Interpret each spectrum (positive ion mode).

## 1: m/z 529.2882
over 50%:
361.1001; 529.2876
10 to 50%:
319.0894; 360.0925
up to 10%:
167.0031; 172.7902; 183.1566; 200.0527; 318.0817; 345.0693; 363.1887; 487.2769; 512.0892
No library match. Candidate ion formulas, none certain: C27H42N2NaO7+ (score 0.11, explains 86%). It comes off at 6.4 min.

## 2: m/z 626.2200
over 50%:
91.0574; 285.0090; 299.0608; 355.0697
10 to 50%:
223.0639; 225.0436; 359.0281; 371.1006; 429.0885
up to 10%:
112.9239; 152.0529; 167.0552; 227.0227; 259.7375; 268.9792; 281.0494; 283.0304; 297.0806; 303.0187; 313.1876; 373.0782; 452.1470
Reads as siloxane background ion. Estimated probability 0.95. It comes off at 6.4 min.

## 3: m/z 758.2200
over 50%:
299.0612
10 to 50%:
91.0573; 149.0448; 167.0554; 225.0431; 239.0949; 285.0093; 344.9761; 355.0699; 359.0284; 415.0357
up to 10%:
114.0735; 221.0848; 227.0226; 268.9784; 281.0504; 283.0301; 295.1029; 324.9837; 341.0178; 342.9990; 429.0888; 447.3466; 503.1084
Reads as siloxane background ion. Estimated probability 0.95. It comes off at 6.2 min.

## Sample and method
Organism: Pseudomonas
Instrument: Q Exactive
Study design: Bioactivity-guided fractionation of a crude Pseudomonas extract. The extract was separated by solid-phase extraction steps and numbered fractions, which were analysed by LC-MS/MS.
Run details: fraction: 11
Project: Fractions Pseudomonas
Tags: Bioactivity guided fractionation
